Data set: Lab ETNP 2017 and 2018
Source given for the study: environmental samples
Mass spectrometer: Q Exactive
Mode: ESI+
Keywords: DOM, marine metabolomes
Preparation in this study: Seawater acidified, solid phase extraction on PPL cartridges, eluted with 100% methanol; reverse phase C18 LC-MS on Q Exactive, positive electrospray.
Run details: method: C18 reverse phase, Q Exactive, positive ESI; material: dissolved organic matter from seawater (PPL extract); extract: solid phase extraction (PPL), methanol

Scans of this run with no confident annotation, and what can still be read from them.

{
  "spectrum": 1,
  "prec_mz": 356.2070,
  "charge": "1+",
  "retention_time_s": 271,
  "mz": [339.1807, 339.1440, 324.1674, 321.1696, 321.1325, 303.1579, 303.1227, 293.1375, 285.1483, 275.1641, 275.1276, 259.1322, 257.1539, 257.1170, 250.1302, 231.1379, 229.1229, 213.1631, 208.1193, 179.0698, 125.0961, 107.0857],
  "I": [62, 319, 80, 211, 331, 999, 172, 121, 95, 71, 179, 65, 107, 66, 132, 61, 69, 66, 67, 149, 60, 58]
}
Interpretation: C18H30NO6+; most likely C18H26O6 as [M+NH4]+. No structure assigned.

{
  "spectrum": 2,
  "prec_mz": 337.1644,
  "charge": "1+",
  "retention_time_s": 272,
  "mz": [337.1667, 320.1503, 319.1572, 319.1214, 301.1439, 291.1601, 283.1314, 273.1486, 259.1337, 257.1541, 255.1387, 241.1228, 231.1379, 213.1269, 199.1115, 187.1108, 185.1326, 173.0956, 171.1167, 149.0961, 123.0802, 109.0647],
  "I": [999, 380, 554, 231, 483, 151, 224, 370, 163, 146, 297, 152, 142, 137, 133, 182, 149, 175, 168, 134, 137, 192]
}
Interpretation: Precursor loses 2 H2O to 301.1439, 3 H2O to 283.1314, CH2O2 + H2O to 273.1486. Small ions: 173.0956 C12H13O+, 171.1167 C13H15+, 149.0961 C10H13O+, 123.0802 C8H11O+, 109.0647 C7H9O+. No formula scored well. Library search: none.

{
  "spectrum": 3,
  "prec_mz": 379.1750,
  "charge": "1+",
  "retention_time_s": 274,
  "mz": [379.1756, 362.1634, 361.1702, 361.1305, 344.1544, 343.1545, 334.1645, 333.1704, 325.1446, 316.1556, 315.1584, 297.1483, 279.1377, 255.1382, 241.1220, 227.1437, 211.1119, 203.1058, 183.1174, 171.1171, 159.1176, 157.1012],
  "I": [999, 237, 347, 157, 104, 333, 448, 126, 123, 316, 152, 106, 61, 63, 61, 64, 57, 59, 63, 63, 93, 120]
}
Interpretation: C20H27O7+; most likely C20H26O7 as [M+H]+. No structure assigned.
Assigned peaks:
  379.1756 C20H27O7+ precursor
  343.1545 C20H23O5+ (2 H2O lost)
  333.1704 C19H25O5+ (CH2O2 lost)
  315.1584 C19H23O4+ (CH2O2 + H2O lost)
  297.1483 C19H21O3+ (CH6O4 lost)
  279.1377 C19H19O2+
  255.1382 C17H19O2+
  241.1220 C16H17O2+
  227.1437 C16H19O+
  211.1119 C15H15O+
  203.1058 C13H15O2+
  183.1174 C14H15+
  171.1171 C13H15+
  159.1176 C12H15+
  157.1012 C12H13+

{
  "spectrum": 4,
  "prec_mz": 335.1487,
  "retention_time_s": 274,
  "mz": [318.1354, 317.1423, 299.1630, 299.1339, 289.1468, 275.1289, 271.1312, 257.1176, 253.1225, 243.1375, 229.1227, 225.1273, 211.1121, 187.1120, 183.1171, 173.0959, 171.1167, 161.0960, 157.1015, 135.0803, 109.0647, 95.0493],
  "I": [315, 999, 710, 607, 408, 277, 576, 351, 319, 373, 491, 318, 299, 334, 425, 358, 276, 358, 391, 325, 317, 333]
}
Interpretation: Precursor loses C6H10O5 to 173.0959. Small ions: 171.1167 C13H15+, 157.1015 C12H13+, 135.0803 C9H11O+, 109.0647 C7H9O+, 95.0493 C6H7O+. No formula scored well. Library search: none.

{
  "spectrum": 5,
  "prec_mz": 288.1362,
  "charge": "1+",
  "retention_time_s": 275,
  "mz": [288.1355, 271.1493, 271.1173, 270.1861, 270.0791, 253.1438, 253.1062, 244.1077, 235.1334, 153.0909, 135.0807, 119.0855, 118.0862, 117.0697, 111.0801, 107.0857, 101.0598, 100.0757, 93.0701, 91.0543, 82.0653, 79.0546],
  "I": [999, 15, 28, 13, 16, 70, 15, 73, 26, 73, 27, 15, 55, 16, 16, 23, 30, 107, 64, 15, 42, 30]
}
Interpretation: Small ions: 135.0807 C9H11O+, 119.0855 C9H11+, 118.0862 C5H12NO2+, 117.0697 C9H9+, 111.0801 C7H11O+, 107.0857 C8H11+, 101.0598 C5H9O2+, 100.0757 C5H10NO+, 93.0701 C7H9+, 91.0543 C7H7+, 82.0653 C5H8N+, 79.0546 C6H7+. No formula scored well. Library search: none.

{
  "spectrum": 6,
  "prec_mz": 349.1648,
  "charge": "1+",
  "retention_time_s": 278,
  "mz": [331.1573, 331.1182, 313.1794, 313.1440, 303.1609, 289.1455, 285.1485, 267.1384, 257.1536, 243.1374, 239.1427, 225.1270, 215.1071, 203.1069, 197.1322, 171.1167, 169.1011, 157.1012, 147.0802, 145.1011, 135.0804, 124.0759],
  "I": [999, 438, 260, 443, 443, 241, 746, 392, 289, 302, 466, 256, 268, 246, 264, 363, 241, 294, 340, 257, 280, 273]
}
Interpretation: Precursor loses 2 H2O to 313.1440, CH2O2 + H2O to 285.1485, C6H10O4 to 203.1069, C6H12O6 to 169.1011. Small ions: 171.1167 C13H15+, 169.1011 C13H13+, 157.1012 C12H13+, 145.1011 C11H13+, 135.0804 C9H11O+, 124.0759 C7H10NO+. No formula scored well. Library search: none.

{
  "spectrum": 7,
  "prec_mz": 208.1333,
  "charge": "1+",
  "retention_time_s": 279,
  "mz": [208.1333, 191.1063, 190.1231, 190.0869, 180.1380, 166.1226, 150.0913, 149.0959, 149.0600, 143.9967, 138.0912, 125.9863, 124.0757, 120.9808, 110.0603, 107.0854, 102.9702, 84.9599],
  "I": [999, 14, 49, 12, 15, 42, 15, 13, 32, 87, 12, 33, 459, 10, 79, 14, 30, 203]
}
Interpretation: Ion formula probably C12H18NO2+.
Assigned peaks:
  208.1333 C12H18NO2+ precursor
  190.1231 C12H16NO+ (H2O lost)
  166.1226 C10H16NO+ (C2H2O lost)
  149.0600 C9H9O2+ (C3H9N lost)
  124.0757 C7H10NO+ (C5H8O lost)
  110.0603 C6H8NO+ (C6H10O lost)

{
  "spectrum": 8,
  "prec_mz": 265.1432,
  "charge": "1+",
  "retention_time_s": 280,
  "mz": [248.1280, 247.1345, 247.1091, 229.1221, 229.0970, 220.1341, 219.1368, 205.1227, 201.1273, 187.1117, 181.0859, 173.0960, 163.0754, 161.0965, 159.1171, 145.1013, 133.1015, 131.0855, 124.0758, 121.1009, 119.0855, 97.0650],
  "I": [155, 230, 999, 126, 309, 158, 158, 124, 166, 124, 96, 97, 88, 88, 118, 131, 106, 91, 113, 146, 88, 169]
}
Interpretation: Precursor loses 2 H2O to 229.1221, CH2O2 to 219.1368, C2H4O2 to 205.1227, CH2O2 + H2O to 201.1273. Small ions: 159.1171 C12H15+, 145.1013 C11H13+, 133.1015 C10H13+, 131.0855 C10H11+, 121.1009 C9H13+, 119.0855 C9H11+, 97.0650 C6H9O+. No formula scored well. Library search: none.

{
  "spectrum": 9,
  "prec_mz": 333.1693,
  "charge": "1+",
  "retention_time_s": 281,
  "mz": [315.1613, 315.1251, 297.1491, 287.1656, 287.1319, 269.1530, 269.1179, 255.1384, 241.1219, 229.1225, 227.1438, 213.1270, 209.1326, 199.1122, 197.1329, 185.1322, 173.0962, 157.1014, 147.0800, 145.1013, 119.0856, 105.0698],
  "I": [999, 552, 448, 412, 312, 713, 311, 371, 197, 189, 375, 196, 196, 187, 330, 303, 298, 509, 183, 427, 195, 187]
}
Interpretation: Precursor loses 2 H2O to 297.1491, CH2O2 + H2O to 269.1530. Small ions: 157.1014 C12H13+, 147.0800 C10H11O+, 145.1013 C11H13+, 119.0856 C9H11+, 105.0698 C8H9+. No formula scored well. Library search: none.

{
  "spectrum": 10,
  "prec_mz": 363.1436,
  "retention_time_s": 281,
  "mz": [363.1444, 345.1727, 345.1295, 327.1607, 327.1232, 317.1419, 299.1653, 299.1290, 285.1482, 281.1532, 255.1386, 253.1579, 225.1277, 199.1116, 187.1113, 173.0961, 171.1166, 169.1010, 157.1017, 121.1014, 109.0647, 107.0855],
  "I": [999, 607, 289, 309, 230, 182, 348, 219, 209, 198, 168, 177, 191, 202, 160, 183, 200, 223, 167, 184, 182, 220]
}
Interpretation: C19H23O7+; most likely C19H22O7 as [M+H]+. No structure assigned.
Assigned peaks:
  363.1444 C19H23O7+ precursor
  327.1232 C19H19O5+ (2 H2O lost)
  285.1482 C18H21O3+ (CH2O4 lost)
  255.1386 C17H19O2+
  225.1277 C16H17O+
  199.1116 C14H15O+
  187.1113 C13H15O+
  173.0961 C12H13O+
  171.1166 C13H15+
  169.1010 C13H13+
  157.1017 C12H13+
  121.1014 C9H13+
  109.0647 C7H9O+
  107.0855 C8H11+

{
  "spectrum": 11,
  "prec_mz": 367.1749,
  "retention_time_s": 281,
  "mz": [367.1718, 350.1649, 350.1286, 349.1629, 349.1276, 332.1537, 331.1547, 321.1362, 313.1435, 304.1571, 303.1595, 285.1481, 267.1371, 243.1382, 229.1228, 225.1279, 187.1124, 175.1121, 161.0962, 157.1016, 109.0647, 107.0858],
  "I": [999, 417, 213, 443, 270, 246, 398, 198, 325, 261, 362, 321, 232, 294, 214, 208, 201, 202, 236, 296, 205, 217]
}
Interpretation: Precursor loses 2 H2O to 331.1547, 3 H2O to 313.1435, CH2O2 + H2O to 303.1595, C6H12O6 to 187.1124. Small ions: 157.1016 C12H13+, 109.0647 C7H9O+, 107.0858 C8H11+. No formula scored well. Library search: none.

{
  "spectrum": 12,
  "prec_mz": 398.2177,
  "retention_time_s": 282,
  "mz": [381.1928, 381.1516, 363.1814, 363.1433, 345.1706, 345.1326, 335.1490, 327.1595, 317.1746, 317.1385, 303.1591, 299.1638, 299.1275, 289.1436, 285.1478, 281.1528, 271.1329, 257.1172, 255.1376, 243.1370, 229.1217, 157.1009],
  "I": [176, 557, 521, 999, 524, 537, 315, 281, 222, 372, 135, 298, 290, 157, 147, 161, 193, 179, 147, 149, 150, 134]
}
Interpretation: C20H32NO7+; most likely C20H28O7 as [M+NH4]+. No structure assigned.
Assigned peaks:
  363.1814 C20H27O6+ (H2O + NH3 lost)
  345.1706 C20H25O5+ (2 H2O + NH3 lost)
  335.1490 C18H23O6+ (C2H9NO lost)
  327.1595 C20H23O4+ (H9NO3 lost)
  317.1746 C19H25O4+ (CH7NO3 lost)
  317.1385 C18H21O5+ (C2H11NO2 lost)
  303.1591 C18H23O4+ (C2H9NO3 lost)
  299.1638 C19H23O3+ (CH9NO4 lost)
  299.1275 C18H19O4+ (C2H13NO3 lost)
  289.1436 C17H21O4+
  285.1478 C18H21O3+
  281.1528 C19H21O2+
  271.1329 C17H19O3+
  255.1376 C17H19O2+
  157.1009 C12H13+

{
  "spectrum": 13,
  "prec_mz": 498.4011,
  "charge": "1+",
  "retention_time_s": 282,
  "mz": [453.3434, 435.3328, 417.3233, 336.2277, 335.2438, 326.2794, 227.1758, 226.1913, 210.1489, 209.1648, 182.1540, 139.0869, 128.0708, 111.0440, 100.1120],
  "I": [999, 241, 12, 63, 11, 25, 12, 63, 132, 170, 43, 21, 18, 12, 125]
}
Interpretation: Ion formula probably C25H56NO8+. This spectrum alone may not be enough to confirm it.
Assigned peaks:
  453.3434 C23H49O8+ (C2H7N lost)
  435.3328 C23H47O7+ (C2H9NO lost)
  210.1489 C12H20NO2+
  182.1540 C11H20NO+
Structure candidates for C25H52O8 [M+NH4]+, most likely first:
  0.35 CCCCCCCCCCCOCCOCCOCCOCCOCCOCCOCCO
  0.65 something else

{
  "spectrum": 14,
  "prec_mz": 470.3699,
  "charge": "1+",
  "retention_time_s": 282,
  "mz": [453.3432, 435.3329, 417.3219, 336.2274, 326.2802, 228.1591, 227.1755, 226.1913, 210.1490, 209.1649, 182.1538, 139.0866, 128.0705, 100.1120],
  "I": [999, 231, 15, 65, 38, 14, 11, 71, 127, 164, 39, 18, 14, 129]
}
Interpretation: [M+NH4]+ of C24H44N4O4; best candidate, uncertain: O=C1CCCCC(=O)NCCCCCCNC(=O)CCCCC(=O)NCCCCCCN1.
Assigned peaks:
  453.3432 C24H45N4O4+ (NH3 lost)
  435.3329 C24H43N4O3+ (H2O + NH3 lost)
  226.1913 C12H24N3O+
  210.1490 C12H20NO2+
  209.1649 C12H21N2O+
  100.1120 C6H14N+
Structure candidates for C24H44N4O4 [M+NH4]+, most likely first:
  0.68 O=C1CCCCC(=O)NCCCCCCNC(=O)CCCCC(=O)NCCCCCCN1
  0.32 something else

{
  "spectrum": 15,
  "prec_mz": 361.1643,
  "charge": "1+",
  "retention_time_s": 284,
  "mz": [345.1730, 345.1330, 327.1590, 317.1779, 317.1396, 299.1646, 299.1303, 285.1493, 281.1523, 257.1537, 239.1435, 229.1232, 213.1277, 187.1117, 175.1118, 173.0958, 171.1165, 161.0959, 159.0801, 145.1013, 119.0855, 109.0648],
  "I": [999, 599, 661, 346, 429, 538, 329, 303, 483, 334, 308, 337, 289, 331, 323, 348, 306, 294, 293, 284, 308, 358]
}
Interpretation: The ion is C20H25O6+.
Assigned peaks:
  345.1330 C19H21O6+ (CH4 lost)
  299.1646 C19H23O3+ (CH2O3 lost)
  285.1493 C18H21O3+ (C2H4O3 lost)
  257.1537 C17H21O2+
  239.1435 C17H19O+
  229.1232 C15H17O2+
  213.1277 C15H17O+
  187.1117 C13H15O+
  175.1118 C12H15O+
  173.0958 C12H13O+
  171.1165 C13H15+
  161.0959 C11H13O+
  159.0801 C11H11O+
  145.1013 C11H13+
  119.0855 C9H11+
  109.0648 C7H9O+
